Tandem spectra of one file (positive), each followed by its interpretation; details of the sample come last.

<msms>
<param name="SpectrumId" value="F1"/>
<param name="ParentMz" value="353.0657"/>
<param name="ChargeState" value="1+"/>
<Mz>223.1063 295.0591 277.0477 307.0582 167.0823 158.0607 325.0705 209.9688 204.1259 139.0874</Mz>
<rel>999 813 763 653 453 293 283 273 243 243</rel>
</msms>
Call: Losses from the precursor: CO to 325.0705. Fragments with one fitting formula: 167.0823 C8H11N2O2+, 139.0874 C7H11N2O+. Formula: undetermined. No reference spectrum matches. RT 75 s.

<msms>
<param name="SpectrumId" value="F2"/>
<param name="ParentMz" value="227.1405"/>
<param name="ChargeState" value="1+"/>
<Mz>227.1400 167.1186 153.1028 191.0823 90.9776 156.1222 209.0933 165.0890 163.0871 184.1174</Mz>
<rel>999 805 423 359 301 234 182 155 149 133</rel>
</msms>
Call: Losses from the precursor: C2H4O2 to 167.1186. Ion formula probably C11H19N2O3+. This spectrum alone may not be enough to confirm it. RT 75 s.
Ranked candidates for C11H18N2O3 [M+H]+: cyclo(2-Hydroxy-Pro-Leu), CC(C)CC1NC(=O)C2(O)CCCN2C1=O 0.31 | CCC(C)C1NC(=O)C2CCC(O)N2C1=O 0.05 | CC(C)CC1NC(=O)C2C(O)CCN2C1=O 0.03 | none of these 0.61

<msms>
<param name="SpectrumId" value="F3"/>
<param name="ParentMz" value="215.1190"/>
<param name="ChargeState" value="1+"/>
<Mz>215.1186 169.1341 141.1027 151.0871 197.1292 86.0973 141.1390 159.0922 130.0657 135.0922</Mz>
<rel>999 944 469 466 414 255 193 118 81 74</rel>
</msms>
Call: Fragments with one fitting formula: 159.0922 C10H11N2+, 141.1390 C8H17N2+, 130.0657 C9H8N+. Formula: undetermined. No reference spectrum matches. RT 76 s.

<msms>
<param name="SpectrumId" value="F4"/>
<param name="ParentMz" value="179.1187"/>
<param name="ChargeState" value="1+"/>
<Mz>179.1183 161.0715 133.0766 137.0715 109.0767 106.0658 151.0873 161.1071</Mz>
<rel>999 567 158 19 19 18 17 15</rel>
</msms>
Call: Losses from the precursor: C2H6O to 133.0766. The ion is C10H15N2O+. RT 77 s.

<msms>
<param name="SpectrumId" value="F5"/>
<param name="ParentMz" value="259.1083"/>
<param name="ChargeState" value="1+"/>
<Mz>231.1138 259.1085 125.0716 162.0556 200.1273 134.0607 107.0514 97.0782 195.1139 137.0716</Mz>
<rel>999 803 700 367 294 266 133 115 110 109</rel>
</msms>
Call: Losses from the precursor: CO to 231.1138. Ion C14H15N2O3+, likely [M+H]+ of C14H14N2O3; structure open. Class: Carboxylic acids and derivatives. RT 80 s.
Ranked candidates for C14H14N2O3 [M+H]+: O=C1NC(=Cc2ccc(O)cc2)C(=O)N2CCCC12 (in silico) 0.19 | none of these 0.81

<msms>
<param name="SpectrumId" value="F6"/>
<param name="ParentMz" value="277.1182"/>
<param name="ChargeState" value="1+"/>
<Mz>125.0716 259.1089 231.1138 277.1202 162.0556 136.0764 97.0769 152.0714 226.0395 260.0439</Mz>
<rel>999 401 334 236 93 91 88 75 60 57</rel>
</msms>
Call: Losses from the precursor: H2O to 259.1089, CH2O2 to 231.1138. Fragments with one fitting formula: 136.0764 C8H10NO+, 125.0716 C6H9N2O+, 97.0769 C5H9N2+. Tentative formulas, best first: C14H17N2O4+ (score 0.89, explains 80%). Top candidate: [M+H]+ of C14H16N2O4. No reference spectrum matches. RT 83 s.

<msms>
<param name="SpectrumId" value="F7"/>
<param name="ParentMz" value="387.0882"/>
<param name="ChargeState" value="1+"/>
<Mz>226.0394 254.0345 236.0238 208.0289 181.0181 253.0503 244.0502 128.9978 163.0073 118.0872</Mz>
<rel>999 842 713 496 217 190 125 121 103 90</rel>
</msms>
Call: Fragments with one fitting formula: 118.0872 C5H12NO2+. Tentative formulas, best first: C15H19N2O8S+ (score 0.22, explains 86%). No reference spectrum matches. RT 87 s.

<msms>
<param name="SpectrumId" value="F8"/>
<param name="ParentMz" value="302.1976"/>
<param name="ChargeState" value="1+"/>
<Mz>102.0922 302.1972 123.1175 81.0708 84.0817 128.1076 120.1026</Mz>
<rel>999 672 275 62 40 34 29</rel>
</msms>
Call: [M+H]+ of C15H27NO5; best candidate, uncertain: CC1(C)CC(OC(=O)CCC(=O)O)CC(C)(C)N1CCO. RT 88 s.
Ranked candidates for C15H27NO5 [M+H]+: CC1(C)CC(OC(=O)CCC(=O)O)CC(C)(C)N1CCO 0.65 | CC1(C)CC(O)CC(C)(C)N1CCOC(=O)CCC(=O)O 0.05 | CCON1C(C)(C)CC(OC(=O)CCC(=O)O)CC1(C)C 0.04 | CC(O)N1C(C)(C)CC(OC(=O)CCC(=O)O)CC1(C)C 0.03 | none of these 0.23

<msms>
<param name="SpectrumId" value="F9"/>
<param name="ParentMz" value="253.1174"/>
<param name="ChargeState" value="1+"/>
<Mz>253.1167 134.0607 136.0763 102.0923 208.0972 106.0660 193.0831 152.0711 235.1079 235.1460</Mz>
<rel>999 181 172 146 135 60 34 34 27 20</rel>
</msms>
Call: Losses from the precursor: H2O to 235.1079. Fragments with one fitting formula: 136.0763 C8H10NO+, 106.0660 C7H8N+, 102.0923 C5H12NO+. Formula: undetermined. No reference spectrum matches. RT 89 s.

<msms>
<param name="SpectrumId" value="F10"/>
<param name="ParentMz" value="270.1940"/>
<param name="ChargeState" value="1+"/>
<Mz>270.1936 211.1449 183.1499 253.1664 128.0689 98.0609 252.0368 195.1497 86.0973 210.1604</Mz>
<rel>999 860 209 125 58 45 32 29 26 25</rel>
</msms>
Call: [M+H]+ of C12H23N5O2; a weak lead is cyclo(L-Leu-Arg), CC(C)CC1NC(=O)C(CCCNC(=N)N)NC1=O or something close to it. RT 89 s.
Ranked candidates for C12H23N5O2 [M+H]+: cyclo(L-Leu-Arg), CC(C)CC1NC(=O)C(CCCNC(=N)N)NC1=O 0.36 | CCC(C)C1NC(=O)C(CCCNC(=N)N)NC1=O (in silico) 0.08 | none of these 0.56

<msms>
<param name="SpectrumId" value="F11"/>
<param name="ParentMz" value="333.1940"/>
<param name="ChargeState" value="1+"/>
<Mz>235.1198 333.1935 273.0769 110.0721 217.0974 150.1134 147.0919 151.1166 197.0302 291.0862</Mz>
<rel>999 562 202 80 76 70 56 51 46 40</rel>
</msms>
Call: Fragments with one fitting formula: 150.1134 C6H16NO3+, 147.0919 C9H11N2+, 110.0721 C5H8N3+. Tentative formulas, best first: C17H25N4O3+ (score 0.59, explains 68%). Top candidate: [M+H]+ of C17H24N4O3. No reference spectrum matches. RT 89 s.

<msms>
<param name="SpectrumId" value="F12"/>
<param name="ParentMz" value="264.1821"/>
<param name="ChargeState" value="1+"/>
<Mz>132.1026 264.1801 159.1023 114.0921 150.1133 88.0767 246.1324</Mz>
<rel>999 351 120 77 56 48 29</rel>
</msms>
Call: Fragments with one fitting formula: 159.1023 C8H15O3+, 132.1026 C6H14NO2+, 114.0921 C6H12NO+. Tentative formulas, best first: C12H26NO5+ (score 0.77, explains 89%). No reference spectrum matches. RT 91 s.

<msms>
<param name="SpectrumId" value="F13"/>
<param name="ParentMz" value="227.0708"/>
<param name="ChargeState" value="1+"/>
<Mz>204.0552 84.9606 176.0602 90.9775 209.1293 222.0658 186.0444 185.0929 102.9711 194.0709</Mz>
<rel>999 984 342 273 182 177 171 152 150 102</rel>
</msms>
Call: Likely calcium adduct ion: CaC8H15N2O3+. RT 93 s.

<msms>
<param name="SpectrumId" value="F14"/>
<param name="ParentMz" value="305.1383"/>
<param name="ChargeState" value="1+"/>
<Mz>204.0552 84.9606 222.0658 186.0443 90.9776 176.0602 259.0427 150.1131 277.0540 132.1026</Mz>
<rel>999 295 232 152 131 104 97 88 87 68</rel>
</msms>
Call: Fragments with one fitting formula: 150.1131 C6H16NO3+, 132.1026 C6H14NO2+. Formula: undetermined. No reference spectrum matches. RT 93 s.

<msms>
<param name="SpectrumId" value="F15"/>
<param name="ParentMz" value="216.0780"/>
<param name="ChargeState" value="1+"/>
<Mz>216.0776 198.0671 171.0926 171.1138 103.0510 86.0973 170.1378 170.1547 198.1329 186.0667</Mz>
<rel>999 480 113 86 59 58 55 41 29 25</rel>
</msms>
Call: Losses from the precursor: H2O to 198.0671. [M+H]+ of C11H9N3O2; best candidate, uncertain: Pirquinozol, O=c1[nH]c2ccccc2c2cc(CO)nn12. RT 93 s.
Ranked candidates for C11H9N3O2 [M+H]+: Pirquinozol, O=c1[nH]c2ccccc2c2cc(CO)nn12 0.62 | none of these 0.38

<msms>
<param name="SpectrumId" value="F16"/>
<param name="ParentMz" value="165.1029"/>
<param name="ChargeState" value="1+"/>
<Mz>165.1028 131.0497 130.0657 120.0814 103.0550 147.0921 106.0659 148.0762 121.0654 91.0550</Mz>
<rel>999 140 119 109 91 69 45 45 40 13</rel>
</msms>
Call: Losses from the precursor: NH3 to 148.0762, H2O to 147.0921, H2O + NH3 to 130.0657, CH3NO to 120.0814. The ion is C9H13N2O+. RT 95 s.
Ranked candidates for C9H12N2O [M+H]+: 2-hydroxy-3-phenylpropanimidamide, N=C(N)C(O)Cc1ccccc1 0.43 | NC(=O)C(N)Cc1ccccc1 0.14 | none of these 0.43

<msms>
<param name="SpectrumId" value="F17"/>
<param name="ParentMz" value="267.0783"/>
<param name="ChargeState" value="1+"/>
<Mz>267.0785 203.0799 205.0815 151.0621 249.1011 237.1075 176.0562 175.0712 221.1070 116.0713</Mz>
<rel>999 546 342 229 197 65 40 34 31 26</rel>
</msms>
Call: The ion is C10H16N2NaO3S+. Another ion of the same compound would help confirm this. RT 99 s.

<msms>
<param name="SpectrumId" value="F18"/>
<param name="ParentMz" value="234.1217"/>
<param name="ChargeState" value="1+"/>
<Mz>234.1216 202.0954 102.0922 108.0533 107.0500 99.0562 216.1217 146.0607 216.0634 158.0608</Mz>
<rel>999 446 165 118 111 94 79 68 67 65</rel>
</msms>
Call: Losses from the precursor: CH4O to 202.0954. Fragments with one fitting formula: 107.0500 C7H7O+, 102.0922 C5H12NO+, 99.0562 C4H7N2O+. Formula: undetermined. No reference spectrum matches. RT 99 s.

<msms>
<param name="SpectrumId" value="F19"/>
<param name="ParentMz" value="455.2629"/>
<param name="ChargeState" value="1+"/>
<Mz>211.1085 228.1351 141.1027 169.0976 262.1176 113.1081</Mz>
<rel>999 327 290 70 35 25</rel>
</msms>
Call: Ion formula probably C20H35N6O6+. RT 100 s.
Ranked candidates for C10H17N3O3 [2M+H]+: CC(C)CC1NC(=O)C(CC(N)=O)NC1=O 0.11 | none of these 0.89

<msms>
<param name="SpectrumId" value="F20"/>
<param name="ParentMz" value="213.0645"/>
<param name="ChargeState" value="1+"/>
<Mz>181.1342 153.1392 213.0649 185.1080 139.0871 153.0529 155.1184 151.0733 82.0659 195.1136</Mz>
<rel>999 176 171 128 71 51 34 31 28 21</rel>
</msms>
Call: The ion is C10H10N2NaO2+. Another ion of the same compound would help confirm this. RT 102 s.

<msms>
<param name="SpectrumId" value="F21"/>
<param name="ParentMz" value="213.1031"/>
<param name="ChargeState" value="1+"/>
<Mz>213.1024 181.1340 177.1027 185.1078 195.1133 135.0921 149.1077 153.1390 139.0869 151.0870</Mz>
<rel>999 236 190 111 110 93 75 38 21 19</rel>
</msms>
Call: Losses from the precursor: CO to 185.1078. Ion formula probably C13H13N2O+. RT 103 s.

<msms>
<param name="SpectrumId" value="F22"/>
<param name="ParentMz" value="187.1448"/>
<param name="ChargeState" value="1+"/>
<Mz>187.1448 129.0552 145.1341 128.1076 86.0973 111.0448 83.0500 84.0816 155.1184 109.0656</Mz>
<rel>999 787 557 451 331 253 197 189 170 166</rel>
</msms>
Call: Losses from the precursor: CH4O to 155.1184, C2H2O to 145.1341. Ion C9H19N2O2+, likely [M+H]+ of C9H18N2O2; structure open. RT 104 s.
Ranked candidates for C9H18N2O2 [M+H]+: N-(5-acetamidopentyl)acetamide, CC(=O)NCCCCCNC(C)=O 0.43 | none of these 0.57

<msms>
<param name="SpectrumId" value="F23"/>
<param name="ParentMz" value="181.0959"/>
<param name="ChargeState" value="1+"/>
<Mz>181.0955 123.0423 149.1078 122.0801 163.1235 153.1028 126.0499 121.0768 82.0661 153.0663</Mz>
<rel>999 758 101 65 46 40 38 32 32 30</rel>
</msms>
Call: Fragments with one fitting formula: 153.1028 C8H13N2O+, 149.1078 C9H13N2+. Formula: undetermined. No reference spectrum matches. RT 105 s.

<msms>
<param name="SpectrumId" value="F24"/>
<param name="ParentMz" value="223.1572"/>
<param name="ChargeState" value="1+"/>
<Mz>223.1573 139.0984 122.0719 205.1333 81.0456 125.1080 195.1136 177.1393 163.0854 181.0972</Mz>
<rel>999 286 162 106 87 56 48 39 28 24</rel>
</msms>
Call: Fragments with one fitting formula: 139.0984 C6H11N4+, 122.0719 C6H8N3+, 81.0456 C4H5N2+. Formula: undetermined. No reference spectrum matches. RT 105 s.

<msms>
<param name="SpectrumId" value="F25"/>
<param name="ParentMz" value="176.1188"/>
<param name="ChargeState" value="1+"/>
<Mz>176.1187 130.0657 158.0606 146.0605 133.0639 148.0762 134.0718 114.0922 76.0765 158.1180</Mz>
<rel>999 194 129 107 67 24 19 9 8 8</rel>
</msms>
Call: Ion C10H14N3+, likely [M+H]+ of C10H13N3; structure open. RT 105 s.

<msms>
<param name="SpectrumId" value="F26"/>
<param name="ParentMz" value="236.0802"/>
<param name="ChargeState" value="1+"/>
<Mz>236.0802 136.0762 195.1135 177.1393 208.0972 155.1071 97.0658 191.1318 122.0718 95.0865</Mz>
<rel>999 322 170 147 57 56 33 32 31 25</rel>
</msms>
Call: Fragments with one fitting formula: 122.0718 C6H8N3+, 97.0658 C6H9O+. Formula: undetermined. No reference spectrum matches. RT 105 s.

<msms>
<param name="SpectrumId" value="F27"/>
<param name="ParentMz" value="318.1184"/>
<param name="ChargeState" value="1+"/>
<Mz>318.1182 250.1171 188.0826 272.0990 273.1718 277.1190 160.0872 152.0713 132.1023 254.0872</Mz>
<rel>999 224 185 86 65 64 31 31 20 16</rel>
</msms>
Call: Fragments with one fitting formula: 160.0872 C9H10N3+, 152.0713 C8H10NO2+, 132.1023 C6H14NO2+. Formula: undetermined. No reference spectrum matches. RT 107 s.

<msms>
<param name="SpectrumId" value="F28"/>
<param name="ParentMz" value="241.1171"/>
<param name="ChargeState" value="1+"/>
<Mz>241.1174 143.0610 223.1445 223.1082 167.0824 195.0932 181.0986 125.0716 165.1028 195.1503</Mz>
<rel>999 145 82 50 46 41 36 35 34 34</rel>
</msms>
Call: Fragments with one fitting formula: 167.0824 C8H11N2O2+, 165.1028 C9H13N2O+, 125.0716 C6H9N2O+. Formula: undetermined. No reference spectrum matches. RT 107 s.

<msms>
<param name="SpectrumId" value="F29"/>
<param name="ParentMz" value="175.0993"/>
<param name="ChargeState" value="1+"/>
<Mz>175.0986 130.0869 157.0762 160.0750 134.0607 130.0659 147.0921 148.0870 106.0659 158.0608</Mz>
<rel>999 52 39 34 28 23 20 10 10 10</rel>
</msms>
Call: Fragments with one fitting formula: 148.0870 C8H10N3+, 147.0921 C9H11N2+, 130.0659 C9H8N+. Formula: undetermined. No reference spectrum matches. RT 108 s.

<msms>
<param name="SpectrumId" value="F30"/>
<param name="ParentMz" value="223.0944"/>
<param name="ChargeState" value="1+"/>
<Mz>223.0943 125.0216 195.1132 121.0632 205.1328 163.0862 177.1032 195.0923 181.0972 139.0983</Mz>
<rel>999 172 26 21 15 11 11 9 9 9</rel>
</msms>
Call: Ion formula probably C10H16NaO4+. Another ion of the same compound would help confirm this. RT 109 s.

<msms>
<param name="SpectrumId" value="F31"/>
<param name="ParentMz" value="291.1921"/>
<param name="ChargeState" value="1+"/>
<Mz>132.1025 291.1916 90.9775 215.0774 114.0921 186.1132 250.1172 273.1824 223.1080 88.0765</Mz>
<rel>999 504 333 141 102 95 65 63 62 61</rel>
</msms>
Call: Ion C13H27N2O5+, likely [M+H]+ of C13H26N2O5; structure open. RT 109 s.

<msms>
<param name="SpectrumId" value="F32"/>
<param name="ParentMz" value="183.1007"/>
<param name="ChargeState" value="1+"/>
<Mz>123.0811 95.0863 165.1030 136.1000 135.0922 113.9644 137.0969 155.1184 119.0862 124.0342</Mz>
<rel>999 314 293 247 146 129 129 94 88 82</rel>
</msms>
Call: Fragments with one fitting formula: 135.0922 C8H11N2+, 123.0811 C8H11O+, 95.0863 C7H11+. Formula: undetermined. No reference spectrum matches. RT 110 s.

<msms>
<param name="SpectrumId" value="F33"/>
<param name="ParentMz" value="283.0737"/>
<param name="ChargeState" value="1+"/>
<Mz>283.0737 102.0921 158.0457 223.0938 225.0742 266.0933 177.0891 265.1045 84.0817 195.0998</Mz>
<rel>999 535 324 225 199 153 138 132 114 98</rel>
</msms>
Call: Fragments with one fitting formula: 158.0457 C6H8NO4+, 102.0921 C5H12NO+, 84.0817 C5H10N+. Formula: undetermined. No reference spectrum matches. RT 111 s.

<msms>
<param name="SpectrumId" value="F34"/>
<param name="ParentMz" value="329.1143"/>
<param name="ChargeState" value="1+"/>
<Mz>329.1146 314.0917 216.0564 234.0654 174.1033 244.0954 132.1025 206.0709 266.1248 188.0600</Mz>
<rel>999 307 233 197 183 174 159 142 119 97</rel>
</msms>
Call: Fragments with one fitting formula: 174.1033 C10H12N3+, 132.1025 C6H14NO2+. Formula: undetermined. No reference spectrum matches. RT 113 s.

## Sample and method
The study covers: Epicoccum, Bacillus
Instrument: Q Exactive
Preparation in this study: Crude extracts of 1 L cultures grown for 1 week; analysed on a Q Exactive mass spectrometer.
Run details: time: 1 week; material: crude extract of culture
Project: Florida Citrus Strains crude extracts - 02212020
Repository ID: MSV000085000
